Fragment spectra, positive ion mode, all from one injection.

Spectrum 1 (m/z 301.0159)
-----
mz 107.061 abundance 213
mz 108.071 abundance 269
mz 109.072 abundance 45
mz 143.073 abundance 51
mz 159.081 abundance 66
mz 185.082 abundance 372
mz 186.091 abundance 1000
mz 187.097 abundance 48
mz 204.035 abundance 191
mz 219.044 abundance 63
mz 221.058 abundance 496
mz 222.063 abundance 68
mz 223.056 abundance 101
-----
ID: Mass differences fit SO3 to 221.058. Observed at 0.8 min.

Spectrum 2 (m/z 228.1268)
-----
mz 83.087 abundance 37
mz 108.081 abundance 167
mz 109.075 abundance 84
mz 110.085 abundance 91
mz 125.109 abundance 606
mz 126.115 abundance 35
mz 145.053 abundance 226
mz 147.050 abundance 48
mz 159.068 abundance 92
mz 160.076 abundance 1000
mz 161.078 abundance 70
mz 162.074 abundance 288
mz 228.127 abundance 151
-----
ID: Fragments with one fitting formula: 125.109 C7H13N2+, 108.081 C7H10N+. Observed at 4.0 min.

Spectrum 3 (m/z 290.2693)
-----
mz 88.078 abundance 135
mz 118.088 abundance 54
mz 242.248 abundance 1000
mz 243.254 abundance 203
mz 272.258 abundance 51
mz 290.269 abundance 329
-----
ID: Ion C16H36NO3+, likely [M+H]+ of C16H35NO3; structure open. Likely class: Organonitrogen compounds. Observed at 4.2 min.
Peaks: 242.248 C15H32NO+ (loss of CH4O2); 272.258 C16H34NO2+ (loss of H2O); 290.269 C16H36NO3+ (precursor)
Structure candidates for C16H35NO3 [M+H]+, most likely first: N,N-bis(2-hydroxyethyl)dodecan-1-amine oxide, CCCCCCCCCCCC[N+]([O-])(CCO)CCO 0.46; other 0.54

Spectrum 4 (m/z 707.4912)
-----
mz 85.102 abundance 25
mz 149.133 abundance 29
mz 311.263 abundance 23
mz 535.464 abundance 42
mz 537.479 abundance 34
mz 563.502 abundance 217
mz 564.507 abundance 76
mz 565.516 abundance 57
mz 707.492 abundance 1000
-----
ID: Fragments with one fitting formula: 149.133 C11H17+, 85.102 C6H13+. Observed at 5.8 min.

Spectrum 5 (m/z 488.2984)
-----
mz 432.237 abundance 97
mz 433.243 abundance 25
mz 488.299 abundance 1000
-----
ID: Ion formula probably C26H43NNaO6+. Observed at 6.0 min.
Peaks: 432.237 C22H35NNaO6+ (loss of C4H8); 433.243 C22H36NNaO6+•; 488.299 C26H43NNaO6+ (precursor)

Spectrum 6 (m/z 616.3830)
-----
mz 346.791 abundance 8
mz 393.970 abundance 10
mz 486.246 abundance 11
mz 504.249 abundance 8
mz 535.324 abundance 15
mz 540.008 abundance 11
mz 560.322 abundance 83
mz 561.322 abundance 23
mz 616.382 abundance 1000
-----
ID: Mass differences fit C4H8 to 560.322. Tentative formulas, best first: C28H59NO11P+ (score 0.22, explains 49%). Observed at 6.4 min.

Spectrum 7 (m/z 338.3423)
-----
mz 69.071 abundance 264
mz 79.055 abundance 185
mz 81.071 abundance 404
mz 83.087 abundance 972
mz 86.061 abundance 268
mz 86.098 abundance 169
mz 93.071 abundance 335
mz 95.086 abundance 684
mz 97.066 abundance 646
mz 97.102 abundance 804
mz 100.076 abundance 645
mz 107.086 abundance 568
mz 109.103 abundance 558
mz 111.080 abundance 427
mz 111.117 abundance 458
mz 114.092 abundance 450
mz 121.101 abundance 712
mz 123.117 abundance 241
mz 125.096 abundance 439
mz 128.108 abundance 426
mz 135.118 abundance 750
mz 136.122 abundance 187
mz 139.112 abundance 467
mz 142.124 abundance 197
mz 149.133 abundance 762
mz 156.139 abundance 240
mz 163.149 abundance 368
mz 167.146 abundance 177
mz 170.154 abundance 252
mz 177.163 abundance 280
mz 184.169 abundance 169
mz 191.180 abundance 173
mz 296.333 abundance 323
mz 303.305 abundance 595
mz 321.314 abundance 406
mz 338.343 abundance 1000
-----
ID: Ion C22H44NO+, likely [M+H]+ of C22H43NO; structure open. Likely class: Fatty Acyls. Observed at 6.8 min.
Peaks: 79.055 C6H7+; 81.071 C6H9+; 83.087 C6H11+; 86.061 C4H8NO+; 95.086 C7H11+; 97.066 C6H9O+; 97.102 C7H13+; 100.076 C5H10NO+; 107.086 C8H11+; 109.103 C8H13+; 111.080 C7H11O+; 111.117 C8H15+; 114.092 C6H12NO+; 121.101 C9H13+; 123.117 C9H15+; 125.096 C8H13O+; 128.108 C7H14NO+; 135.118 C10H15+; 139.112 C9H15O+; 149.133 C11H17+; 156.139 C9H18NO+; 163.149 C12H19+; 170.154 C10H20NO+; 177.163 C13H21+; 184.169 C11H22NO+; 296.333 C20H42N+ (loss of C2H2O); 303.305 C22H39+ (loss of H2O + NH3); 338.343 C22H44NO+ (precursor)

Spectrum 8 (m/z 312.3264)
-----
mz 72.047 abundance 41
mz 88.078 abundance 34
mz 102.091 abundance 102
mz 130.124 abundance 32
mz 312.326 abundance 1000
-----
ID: Ion C20H42NO+, likely [M+H]+ of C20H41NO; structure open. Observed at 6.9 min.
Peaks: 102.091 C5H12NO+; 130.124 C7H16NO+; 312.326 C20H42NO+ (precursor)
Structure candidates for C20H41NO [M+H]+, most likely first: Icosanamide, CCCCCCCCCCCCCCCCCCCC(N)=O 0.35; other 0.65

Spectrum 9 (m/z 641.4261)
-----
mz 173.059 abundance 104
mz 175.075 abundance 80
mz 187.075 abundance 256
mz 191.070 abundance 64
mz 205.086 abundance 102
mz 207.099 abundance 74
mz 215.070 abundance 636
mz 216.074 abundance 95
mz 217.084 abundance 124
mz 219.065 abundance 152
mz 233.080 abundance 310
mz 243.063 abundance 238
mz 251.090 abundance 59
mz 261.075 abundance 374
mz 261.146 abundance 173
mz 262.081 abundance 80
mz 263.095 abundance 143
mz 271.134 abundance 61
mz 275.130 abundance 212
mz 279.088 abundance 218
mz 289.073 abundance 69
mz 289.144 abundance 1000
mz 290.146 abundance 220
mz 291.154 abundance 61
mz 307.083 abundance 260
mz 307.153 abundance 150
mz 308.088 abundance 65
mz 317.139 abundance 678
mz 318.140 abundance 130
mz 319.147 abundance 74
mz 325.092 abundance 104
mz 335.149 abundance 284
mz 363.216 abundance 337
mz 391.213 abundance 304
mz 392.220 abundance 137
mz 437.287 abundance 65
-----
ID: Ion formula probably C35H61O10+. This ion alone may not settle the call. Observed at 6.9 min.
Peaks: 187.075 C12H11O2+; 191.070 C11H11O3+; 205.086 C12H13O3+; 215.070 C13H11O3+; 271.134 C17H19O3+; 275.130 C16H19O4+; 279.088 C14H15O6+; 289.073 C15H13O6+; 289.144 C17H21O4+; 307.083 C15H15O7+; 317.139 C18H21O5+; 325.092 C15H17O8+; 335.149 C18H23O6+; 363.216 C21H31O5+; 392.220 C22H32O6+•

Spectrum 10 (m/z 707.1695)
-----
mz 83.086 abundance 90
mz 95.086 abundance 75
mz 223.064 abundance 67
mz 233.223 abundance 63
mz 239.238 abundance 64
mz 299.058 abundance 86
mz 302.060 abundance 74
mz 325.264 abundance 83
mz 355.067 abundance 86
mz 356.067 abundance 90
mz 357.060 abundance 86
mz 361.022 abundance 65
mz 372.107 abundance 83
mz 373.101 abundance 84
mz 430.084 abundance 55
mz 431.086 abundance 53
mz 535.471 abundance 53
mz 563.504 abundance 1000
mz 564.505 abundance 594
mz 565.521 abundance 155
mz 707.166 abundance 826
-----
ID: Fragments with one fitting formula: 95.086 C7H11+, 83.086 C6H11+. Observed at 7.0 min.

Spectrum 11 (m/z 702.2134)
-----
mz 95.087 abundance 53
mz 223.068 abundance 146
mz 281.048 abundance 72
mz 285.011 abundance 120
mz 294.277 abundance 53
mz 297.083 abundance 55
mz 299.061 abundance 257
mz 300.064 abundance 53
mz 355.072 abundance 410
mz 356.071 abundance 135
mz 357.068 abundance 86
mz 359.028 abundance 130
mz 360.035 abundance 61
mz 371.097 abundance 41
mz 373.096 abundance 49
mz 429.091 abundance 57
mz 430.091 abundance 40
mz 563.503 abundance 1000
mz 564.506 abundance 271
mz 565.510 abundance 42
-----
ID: Likely siloxane background ion. Observed at 7.0 min.

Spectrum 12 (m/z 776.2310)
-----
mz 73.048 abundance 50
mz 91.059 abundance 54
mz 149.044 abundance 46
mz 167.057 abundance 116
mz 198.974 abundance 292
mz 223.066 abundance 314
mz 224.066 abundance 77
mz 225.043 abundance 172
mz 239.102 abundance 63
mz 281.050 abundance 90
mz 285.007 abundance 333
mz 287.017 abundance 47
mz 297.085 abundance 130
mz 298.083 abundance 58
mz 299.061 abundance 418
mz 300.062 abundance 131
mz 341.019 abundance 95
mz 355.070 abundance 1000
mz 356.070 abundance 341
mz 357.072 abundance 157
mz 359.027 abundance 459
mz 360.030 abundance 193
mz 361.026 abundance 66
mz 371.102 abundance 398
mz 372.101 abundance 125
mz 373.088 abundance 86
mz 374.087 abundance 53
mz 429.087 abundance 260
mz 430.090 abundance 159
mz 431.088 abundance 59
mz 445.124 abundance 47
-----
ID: Likely siloxane background ion. Observed at 7.4 min.

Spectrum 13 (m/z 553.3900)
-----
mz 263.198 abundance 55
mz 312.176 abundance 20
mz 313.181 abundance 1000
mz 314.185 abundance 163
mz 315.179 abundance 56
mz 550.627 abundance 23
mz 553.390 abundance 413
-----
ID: Ion C30H58NaO5S+, likely [M+Na]+ of C30H58O5S; structure open. Observed at 7.5 min.
Peaks: 263.198 C15H28NaO2+; 313.181 C15H30NaO3S+; 553.390 C30H58NaO5S+ (precursor)
Structure candidates for C30H58O5S [M+Na]+, most likely first: Didodecyl 3,3'-sulphinylbispropionate, CCCCCCCCCCCCOC(=O)CC[S+]([O-])CCC(=O)OCCCCCCCCCCCC 0.37; other 0.63

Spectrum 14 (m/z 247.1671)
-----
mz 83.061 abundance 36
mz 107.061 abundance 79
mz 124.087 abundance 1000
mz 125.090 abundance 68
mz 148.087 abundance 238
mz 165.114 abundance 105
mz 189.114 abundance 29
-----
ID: Ion formula probably C12H19N6+. Observed at 9.2 min.
Peaks: 107.061 C6H7N2+; 124.087 C6H10N3+; 148.087 C8H10N3+ (loss of C4H9N3); 165.114 C8H13N4+ (loss of C4H6N2)

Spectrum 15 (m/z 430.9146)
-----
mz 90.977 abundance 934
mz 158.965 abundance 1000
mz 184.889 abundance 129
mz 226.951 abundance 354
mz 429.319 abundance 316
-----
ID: Reads as salt cluster ion (C6H6O12Na7+). Observed at 9.2 min.

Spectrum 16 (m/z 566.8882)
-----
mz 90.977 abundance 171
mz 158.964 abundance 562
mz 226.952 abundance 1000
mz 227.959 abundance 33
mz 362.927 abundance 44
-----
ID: Likely inorganic or metal-containing ion. Observed at 9.3 min.

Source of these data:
Instrument: impact HD
Sample: run type: blank
Title: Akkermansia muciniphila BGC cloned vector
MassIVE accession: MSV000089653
